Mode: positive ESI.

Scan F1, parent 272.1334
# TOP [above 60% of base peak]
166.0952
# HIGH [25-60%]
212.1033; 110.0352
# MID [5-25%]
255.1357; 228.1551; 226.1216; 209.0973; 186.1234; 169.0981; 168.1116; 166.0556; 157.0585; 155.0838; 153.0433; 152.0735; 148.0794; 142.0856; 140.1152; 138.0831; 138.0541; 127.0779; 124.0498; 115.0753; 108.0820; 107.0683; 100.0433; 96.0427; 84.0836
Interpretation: Low-mass fragments fit 124.0498 C5H6N3O+, 115.0753 C6H11O2+. Formula: undetermined. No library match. Retention 26 s.

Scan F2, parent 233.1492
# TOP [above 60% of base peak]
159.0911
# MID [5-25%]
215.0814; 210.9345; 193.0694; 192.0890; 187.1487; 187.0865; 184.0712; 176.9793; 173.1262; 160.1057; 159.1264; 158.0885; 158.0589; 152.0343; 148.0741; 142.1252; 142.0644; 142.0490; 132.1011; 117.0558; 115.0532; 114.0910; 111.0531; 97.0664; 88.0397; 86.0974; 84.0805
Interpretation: C10H21N2O4+; most likely C10H20N2O4 as [M+H]+. No structure assigned. Retention 33 s.

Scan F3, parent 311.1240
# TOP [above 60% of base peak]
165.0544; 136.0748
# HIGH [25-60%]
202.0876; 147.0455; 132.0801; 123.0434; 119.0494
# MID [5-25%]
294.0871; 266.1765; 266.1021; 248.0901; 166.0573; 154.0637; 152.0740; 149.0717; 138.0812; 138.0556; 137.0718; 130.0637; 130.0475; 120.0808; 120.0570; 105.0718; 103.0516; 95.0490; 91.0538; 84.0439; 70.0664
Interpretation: [M+H]+ of C14H18N2O6, probably Glutamyltyrosine, NC(CCC(=O)NC(Cc1ccc(O)cc1)C(=O)O)C(=O)O. Estimated probability 0.86. Retention 35 s.
Chance of each structure for C14H18N2O6 [M+H]+: 0.86 Glutamyltyrosine, NC(CCC(=O)NC(Cc1ccc(O)cc1)C(=O)O)C(=O)O; 0.14 not listed
Peak formulas, by exact mass: 84.0439 C4H6NO+; 91.0538 C7H7+ benzyl/tropylium; 95.0490 C6H7O+ (*c1ccc(O)cc1); 119.0494 C8H7O+ (loss of C6H12N2O5); 120.0808 C8H10N+ phenylalanine immonium; 123.0434 C7H7O2+ (loss of C7H12N2O4); 130.0637 C9H8N+ (loss of C5H11NO6); 132.0801 C9H10N+ (loss of C5H9NO6); 136.0748 C8H10NO+ tyrosine immonium; 154.0637 C11H8N+ (loss of C3H11NO6); 165.0544 C9H9O3+ (*C(Cc1ccc(O)cc1)C(=O)O); 248.0901 C13H14NO4+ (loss of CH5NO2); 266.1021 C13H16NO5+ (loss of CH3NO)

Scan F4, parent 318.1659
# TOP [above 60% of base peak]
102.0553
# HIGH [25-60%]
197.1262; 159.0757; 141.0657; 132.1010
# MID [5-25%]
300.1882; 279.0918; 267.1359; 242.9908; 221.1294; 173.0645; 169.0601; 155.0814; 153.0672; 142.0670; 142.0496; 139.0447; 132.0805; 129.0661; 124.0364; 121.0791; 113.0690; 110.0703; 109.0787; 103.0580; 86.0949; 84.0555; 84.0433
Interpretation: Best ion formula, uncertain: C13H24N3O6+. Estimated probability 0.79. Retention 39 s.
Chance of each structure for C13H23N3O6 [M+H]+: 0.22 Gly-Glu-Leu, CC(C)CC(NC(=O)C(CCC(=O)O)NC(=O)CN)C(=O)O; 0.11 Glu-Gly-Leu, CC(C)CC(NC(=O)CNC(=O)C(N)CCC(=O)O)C(=O)O; 0.10 Gly-Glu-Ile, CCC(C)C(NC(=O)C(CCC(=O)O)NC(=O)CN)C(=O)O; 0.05 Glu-Gly-Ile, CCC(C)C(NC(=O)CNC(=O)C(N)CCC(=O)O)C(=O)O; 0.04 CCCCC(NC(=O)C(CCC(=O)O)NC(=O)CN)C(=O)O; 0.48 not listed
Peak formulas, by exact mass: 84.0433 C4H6NO+; 84.0555 C3H6N3+; 102.0553 C4H8NO2+; 110.0703 C5H8N3+; 129.0661 C5H9N2O2+ (loss of C8H15NO4); 132.0805 C9H10N+ (loss of C4H14N2O6); 132.1010 C6H14NO2+ (loss of C7H10N2O4); 141.0657 C6H9N2O2+ (loss of C7H15NO4); 142.0496 C6H8NO3+ (loss of C7H16N2O3); 155.0814 C7H11N2O2+ (loss of C6H13NO4); 159.0757 C6H11N2O3+ (loss of C7H13NO3); 169.0601 C7H9N2O3+ (loss of C6H15NO3)

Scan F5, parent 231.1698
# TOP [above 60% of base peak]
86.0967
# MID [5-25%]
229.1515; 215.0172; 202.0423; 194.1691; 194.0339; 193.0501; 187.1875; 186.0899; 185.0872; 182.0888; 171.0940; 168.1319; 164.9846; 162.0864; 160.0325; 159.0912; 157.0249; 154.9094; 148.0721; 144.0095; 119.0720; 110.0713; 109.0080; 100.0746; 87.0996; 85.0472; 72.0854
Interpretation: C11H23N2O3+; most likely C11H22N2O3 as [M+H]+. No structure assigned. Class: Carboxylic acids and derivatives. Estimated probability 0.80. Retention 41 s.
Peak formulas, by exact mass: 86.0967 C5H12N+ (loss of C6H11NO3); 100.0746 C5H10NO+ (loss of C6H13NO2)

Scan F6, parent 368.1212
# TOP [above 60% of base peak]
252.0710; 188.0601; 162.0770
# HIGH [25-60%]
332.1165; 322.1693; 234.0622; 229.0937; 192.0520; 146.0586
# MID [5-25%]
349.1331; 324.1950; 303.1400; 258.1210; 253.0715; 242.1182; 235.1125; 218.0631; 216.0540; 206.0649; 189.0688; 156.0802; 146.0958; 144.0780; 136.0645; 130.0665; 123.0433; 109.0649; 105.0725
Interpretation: C14H18N5O7+; most likely C14H17N5O7 as [M+H]+. No structure assigned. This scan alone may not settle the call. Estimated probability 0.77. Retention 43 s.
Chance of each structure for C14H17N5O7 [M+H]+: 0.17 O=C(O)CC(Nc1ncnc2c1ncn2C1CC(O)C(CO)O1)C(=O)O (in silico); 0.83 not listed
Peak formulas, by exact mass: 109.0649 C7H9O+; 123.0433 C7H7O2+; 146.0586 C9H8NO+; 146.0958 C10H12N+; 156.0802 C11H10N+; 162.0770 C7H8N5+; 192.0520 C9H8N2O3+•; 206.0649 C7H12NO6+ (loss of C7H6N4O); 218.0631 C6H10N4O5+•; 229.0937 C10H15NO5+•; 252.0710 C9H10N5O4+ (loss of C5H8O3); 258.1210 C11H18N2O5+•

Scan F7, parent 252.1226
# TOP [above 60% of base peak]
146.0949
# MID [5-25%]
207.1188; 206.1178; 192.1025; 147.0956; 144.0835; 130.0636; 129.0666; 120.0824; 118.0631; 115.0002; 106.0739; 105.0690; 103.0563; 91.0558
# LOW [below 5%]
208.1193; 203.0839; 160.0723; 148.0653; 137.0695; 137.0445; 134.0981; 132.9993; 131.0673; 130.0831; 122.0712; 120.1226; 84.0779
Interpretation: C13H18NO4+; most likely C13H17NO4 as [M+H]+. No structure assigned. This scan alone may not settle the call. Estimated probability 0.92. Retention 45 s.
Chance of each structure for C13H17NO4 [M+H]+: 0.22 2-[[(2R)-1-phenylpropan-2-yl]amino]butanedioic acid, CC(Cc1ccccc1)NC(CC(=O)O)C(=O)O; 0.04 1-methyl hydrogen 3-phenyl-2(s),2'(s)-iminodipropionate, COC(=O)C(Cc1ccccc1)NC(C)C(=O)O; 0.74 not listed
Peak formulas, by exact mass: 105.0690 C8H9+ (loss of C5H9NO4); 146.0949 C10H12N+ (loss of C3H6O4); 206.1178 C12H16NO2+ (loss of CH2O2)

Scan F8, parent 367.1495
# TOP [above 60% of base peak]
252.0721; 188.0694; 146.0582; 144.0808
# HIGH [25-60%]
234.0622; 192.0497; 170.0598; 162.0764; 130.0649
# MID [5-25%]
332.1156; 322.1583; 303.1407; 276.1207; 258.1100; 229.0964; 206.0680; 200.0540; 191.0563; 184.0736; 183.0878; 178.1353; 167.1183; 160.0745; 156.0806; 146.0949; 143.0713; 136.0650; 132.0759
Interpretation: Likely 1-beta-D-Glucopyranosyl-L-tryptophan, NC(Cc1cn(C2OC(CO)C(O)C(O)C2O)c2ccccc12)C(=O)O or a close isomer (C17H22N2O7, [M+H]+). Estimated probability 0.77. Retention 46 s.
Chance of each structure for C17H22N2O7 [M+H]+: 0.46 1-beta-D-Glucopyranosyl-L-tryptophan, NC(Cc1cn(C2OC(CO)C(O)C(O)C2O)c2ccccc12)C(=O)O; 0.09 Tryptophan 2-C-mannoside, NC(Cc1c(C2OC(CO)C(O)C(O)C2O)[nH]c2ccccc12)C(=O)O; 0.04 NC(Cc1c[nH]c2ccccc12)C(=O)OC1C(O)OC(CO)C(O)C1O; 0.41 not listed
Peak formulas, by exact mass: 130.0649 C9H8N+; 144.0808 C10H10N+; 146.0949 C10H12N+; 156.0806 C11H10N+; 160.0745 C10H10NO+; 162.0764 C6H12NO4+; 170.0598 C11H8NO+ (loss of C6H15NO6); 178.1353 C12H18O+•; 183.0878 C9H13NO3+•; 188.0694 C11H10NO2+ (loss of C6H13NO5); 191.0563 C10H9NO3+•; 192.0497 C6H10NO6+ (loss of C11H13NO); 200.0540 C8H10NO5+ (loss of C9H13NO2); 206.0680 C10H10N2O3+•; 229.0964 C13H13N2O2+ (loss of C4H10O5); 234.0622 C11H10N2O4+•; 252.0721 C11H12N2O5+•; 258.1100 C12H18O6+•; 276.1207 C15H18NO4+ (loss of C2H5NO3)

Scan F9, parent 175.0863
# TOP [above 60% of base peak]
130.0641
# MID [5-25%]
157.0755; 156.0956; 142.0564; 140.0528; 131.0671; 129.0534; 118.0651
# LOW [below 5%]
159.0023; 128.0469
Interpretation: C10H11N2O+; most likely C10H10N2O as [M+H]+. No structure assigned. This scan alone may not settle the call. Estimated probability 0.92. Retention 48 s.
Chance of each structure for C10H10N2O [M+H]+: 0.31 2-amino-1-(1H-indol-3-yl)ethanone, NCC(=O)c1c[nH]c2ccccc12; 0.69 not listed
Peak formulas, by exact mass: 118.0651 C8H8N+ (loss of C2H3NO); 130.0641 C9H8N+ (loss of CH3NO); 157.0755 C10H9N2+ (loss of H2O)

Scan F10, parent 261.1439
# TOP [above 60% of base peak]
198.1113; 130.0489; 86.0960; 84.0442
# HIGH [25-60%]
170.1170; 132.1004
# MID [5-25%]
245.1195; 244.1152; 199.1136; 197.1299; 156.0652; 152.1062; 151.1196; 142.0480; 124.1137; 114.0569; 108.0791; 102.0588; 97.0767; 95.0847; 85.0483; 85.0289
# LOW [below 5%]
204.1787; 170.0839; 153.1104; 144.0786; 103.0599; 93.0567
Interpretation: Likely gamma-Glutamylleucine, CC(C)CC(NC(=O)CCC(N)C(=O)O)C(=O)O or a close isomer (C11H20N2O5, [M+H]+). Estimated probability 0.87. Retention 49 s.
Chance of each structure for C11H20N2O5 [M+H]+: 0.46 gamma-Glutamylleucine, CC(C)CC(NC(=O)CCC(N)C(=O)O)C(=O)O; 0.05 gamma-Glu-Ile, CCC(C)C(NC(=O)CCC(N)C(=O)O)C(=O)O; 0.04 CC(C)CC(NC(CCC(N)=O)C(=O)O)C(=O)O; 0.03 Glu-Leu, CC(C)CC(NC(=O)C(N)CCC(=O)O)C(=O)O; 0.42 not listed
Peak formulas, by exact mass: 84.0442 C4H6NO+ (loss of C7H15NO4); 85.0289 C4H5O2+ (loss of C7H16N2O3); 86.0960 C5H12N+ (loss of C6H9NO5); 95.0847 C7H11+ (loss of C4H10N2O5); 130.0489 C5H8NO3+ (loss of C6H13NO2); 152.1062 C9H14NO+ (loss of C2H7NO4); 156.0652 C7H10NO3+ (loss of C4H11NO2); 170.1170 C9H16NO2+ (loss of C2H5NO3); 198.1113 C10H16NO3+ (loss of CH5NO2)

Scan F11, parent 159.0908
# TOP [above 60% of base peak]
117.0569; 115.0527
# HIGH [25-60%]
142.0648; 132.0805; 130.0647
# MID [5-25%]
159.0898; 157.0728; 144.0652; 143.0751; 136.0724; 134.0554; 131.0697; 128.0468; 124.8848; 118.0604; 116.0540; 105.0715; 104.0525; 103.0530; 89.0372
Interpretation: C10H11N2+; most likely C10H10N2 as [M+H]+. No structure assigned. This scan alone may not settle the call. Estimated probability 0.83. Retention 51 s.
Chance of each structure for C10H10N2 [M+H]+: 0.32 1,2,3,4-tetrahydropyrrolo[2,3-b]indole, c1ccc2c3c([nH]c2c1)NCC3; 0.11 3-(aziridin-2-yl)-1H-indole, c1ccc2c(C3CN3)c[nH]c2c1; 0.07 2-(1H-indol-3-yl)ethanimine, N=CCc1c[nH]c2ccccc12; 0.50 not listed
Peak formulas, by exact mass: 103.0530 C8H7+ (loss of C2H4N2); 117.0569 C8H7N+•; 130.0647 C9H8N+ (loss of CH3N); 132.0805 C9H10N+ (loss of HCN); 142.0648 C10H8N+ (loss of NH3); 159.0898 precursor

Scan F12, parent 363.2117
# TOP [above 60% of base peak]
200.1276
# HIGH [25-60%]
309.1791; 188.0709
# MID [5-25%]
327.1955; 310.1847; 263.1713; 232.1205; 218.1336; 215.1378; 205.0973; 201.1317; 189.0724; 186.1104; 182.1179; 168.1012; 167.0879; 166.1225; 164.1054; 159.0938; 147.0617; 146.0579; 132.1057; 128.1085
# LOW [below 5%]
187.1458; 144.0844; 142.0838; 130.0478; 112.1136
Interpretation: Best ion formula, uncertain: C16H31N2O7+. This scan alone may not settle the call. Estimated probability 0.69. Retention 51 s.
Chance of each structure for C16H30N2O7 [M+H]+: 0.11 CC(C)C(NC(=O)C(NCC1(O)OCCC(O)C1O)C(C)C)C(=O)O (in silico); 0.89 not listed
Peak formulas, by exact mass: 164.1054 C10H14NO+ (loss of C6H17NO6); 166.1225 C10H16NO+ (loss of C6H15NO6); 168.1012 C9H14NO2+ (loss of C7H17NO5); 200.1276 C10H18NO3+ (loss of C6H13NO4); 215.1378 C10H19N2O3+ (loss of C6H12O4); 309.1791 C16H25N2O4+ (loss of 3 H2O)

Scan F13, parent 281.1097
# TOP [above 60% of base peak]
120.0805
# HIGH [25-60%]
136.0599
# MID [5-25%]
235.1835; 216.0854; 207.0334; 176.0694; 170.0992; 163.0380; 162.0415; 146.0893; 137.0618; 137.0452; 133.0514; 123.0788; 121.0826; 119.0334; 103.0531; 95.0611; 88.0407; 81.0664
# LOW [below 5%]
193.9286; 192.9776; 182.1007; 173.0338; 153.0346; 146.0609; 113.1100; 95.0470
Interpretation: Low-mass fragments fit 137.0452 C5H5N4O+, 120.0805 C8H10N+, 103.0531 C8H7+. Formula: undetermined. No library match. Retention 55 s.

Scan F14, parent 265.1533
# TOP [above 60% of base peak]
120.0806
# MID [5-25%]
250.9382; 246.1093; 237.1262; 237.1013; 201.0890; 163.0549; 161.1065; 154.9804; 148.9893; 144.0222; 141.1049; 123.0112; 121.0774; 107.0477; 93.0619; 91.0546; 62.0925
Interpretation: C14H21N2O3+; most likely C14H20N2O3 as [M+H]+. No structure assigned. This scan alone may not settle the call. Estimated probability 0.91. Retention 80 s.
Peak formulas, by exact mass: 91.0546 C7H7+ (loss of C7H14N2O3); 120.0806 C8H10N+ (loss of C6H11NO3); 161.1065 C10H13N2+ (loss of C4H8O3)

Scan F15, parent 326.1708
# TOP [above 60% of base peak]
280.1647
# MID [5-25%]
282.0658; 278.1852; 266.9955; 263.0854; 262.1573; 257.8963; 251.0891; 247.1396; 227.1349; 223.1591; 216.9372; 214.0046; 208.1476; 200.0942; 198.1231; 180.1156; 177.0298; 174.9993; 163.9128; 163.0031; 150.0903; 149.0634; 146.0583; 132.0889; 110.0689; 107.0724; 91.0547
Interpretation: C15H24N3O5+; most likely C15H23N3O5 as [M+H]+. No structure assigned. This scan alone may not settle the call. Estimated probability 0.76. Retention 101 s.
Chance of each structure for C15H23N3O5 [M+H]+: 0.14 O=C(O)CCCCCCCC(=O)NC(Cc1cnc[nH]1)C(=O)O (in silico); 0.86 not listed
Peak formulas, by exact mass: 91.0547 C7H7+; 150.0903 C9H12NO+ (loss of C6H12N2O4); 177.0298 C8H5N2O3+ (loss of C7H19NO2); 198.1231 C9H16N3O2+ (loss of C6H8O3); 280.1647 C14H22N3O3+ (loss of CH2O2)

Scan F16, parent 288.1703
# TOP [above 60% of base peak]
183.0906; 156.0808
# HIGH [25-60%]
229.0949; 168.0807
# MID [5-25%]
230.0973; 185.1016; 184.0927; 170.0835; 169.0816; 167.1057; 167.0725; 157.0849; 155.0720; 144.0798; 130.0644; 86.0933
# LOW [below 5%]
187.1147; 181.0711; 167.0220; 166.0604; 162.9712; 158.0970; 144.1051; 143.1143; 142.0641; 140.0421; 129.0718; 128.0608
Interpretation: Best ion formula, uncertain: C16H22N3O2+. Estimated probability 0.62. Retention 120 s.
Peak formulas, by exact mass: 130.0644 C9H8N+ (loss of C7H14N2O2); 144.0798 C10H10N+ (loss of C6H12N2O2); 156.0808 C11H10N+ (loss of C5H12N2O2); 166.0604 C7H8N3O2+ (loss of C9H14); 167.1057 C10H15O2+ (loss of C6H7N3); 168.0807 C12H10N+ (loss of C4H12N2O2); 183.0906 C12H11N2+ (loss of C4H11NO2)

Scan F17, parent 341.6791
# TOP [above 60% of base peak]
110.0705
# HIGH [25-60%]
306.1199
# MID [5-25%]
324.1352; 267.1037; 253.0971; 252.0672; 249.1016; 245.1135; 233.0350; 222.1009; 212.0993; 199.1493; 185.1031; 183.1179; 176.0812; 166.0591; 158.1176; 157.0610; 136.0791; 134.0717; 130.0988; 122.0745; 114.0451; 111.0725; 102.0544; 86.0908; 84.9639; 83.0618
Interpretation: Low-mass fragments fit 110.0705 C5H8N3+, 102.0544 C4H8NO2+. Formula: undetermined. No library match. Retention 131 s.

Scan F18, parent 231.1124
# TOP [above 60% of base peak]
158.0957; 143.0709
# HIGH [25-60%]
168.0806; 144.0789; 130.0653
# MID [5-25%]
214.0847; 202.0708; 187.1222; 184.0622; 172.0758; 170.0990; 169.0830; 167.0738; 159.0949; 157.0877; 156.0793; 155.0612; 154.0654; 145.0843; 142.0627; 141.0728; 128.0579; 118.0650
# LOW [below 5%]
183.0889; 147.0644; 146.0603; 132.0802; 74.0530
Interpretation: [M+H]+ of C13H14N2O2, probably Tetrahydroharman-3-carboxylic acid, CC1NC(C(=O)O)Cc2c1[nH]c1ccccc21. This scan alone may not settle the call. Estimated probability 0.80. Retention 133 s.
Chance of each structure for C13H14N2O2 [M+H]+: 0.80 Tetrahydroharman-3-carboxylic acid, CC1NC(C(=O)O)Cc2c1[nH]c1ccccc21; 0.20 not listed
Peak formulas, by exact mass: 118.0650 C8H8N+ (loss of C5H7NO2); 130.0653 C9H8N+ indolylmethyl (quinolinium); 132.0802 C9H10N+ (loss of C4H5NO2); 146.0603 C9H8NO+ (loss of C4H7NO); 154.0654 C11H8N+ (loss of C2H7NO2); 156.0793 C11H10N+ (loss of C2H5NO2); 157.0877 C11H11N+•; 158.0957 C11H12N+ (loss of C2H3NO2); 168.0806 C12H10N+ (loss of CH5NO2); 172.0758 C11H10NO+ (loss of C2H5NO); 187.1222 C12H15N2+ (loss of CO2); 214.0847 C13H12NO2+ (loss of NH3)

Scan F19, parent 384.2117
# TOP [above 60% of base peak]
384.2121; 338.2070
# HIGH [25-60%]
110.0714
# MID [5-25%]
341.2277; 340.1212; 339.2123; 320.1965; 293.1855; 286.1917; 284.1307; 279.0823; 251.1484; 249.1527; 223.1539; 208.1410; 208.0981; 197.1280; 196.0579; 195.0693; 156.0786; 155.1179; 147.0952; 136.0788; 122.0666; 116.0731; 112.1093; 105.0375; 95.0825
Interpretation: C18H30N3O6+; most likely C18H29N3O6 as [M+H]+. No structure assigned. This scan alone may not settle the call. Estimated probability 0.89. Retention 144 s.
Peak formulas, by exact mass: 110.0714 C5H8N3+; 155.1179 C8H15N2O+; 197.1280 C10H17N2O2+ (loss of C8H13NO4); 208.0981 C14H12N2+•; 223.1539 C10H23O5+ (loss of C8H7N3O); 251.1484 C11H23O6+ (loss of C7H7N3); 286.1917 C17H24N3O+ (loss of CH6O5); 293.1855 C16H25N2O3+ (loss of C2H5NO3); 320.1965 C17H26N3O3+ (loss of CH2O2 + H2O); 338.2070 C17H28N3O4+ (loss of CH2O2); 384.2121 precursor

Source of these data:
Species: Mus musculus
Acquired on: impact
This injection: extract: methanol-water (1:1); material: caecum tissue; method: C18 RP-UHPLC, Bruker Maxis Impact, positive ESI; health: healthy
Dataset: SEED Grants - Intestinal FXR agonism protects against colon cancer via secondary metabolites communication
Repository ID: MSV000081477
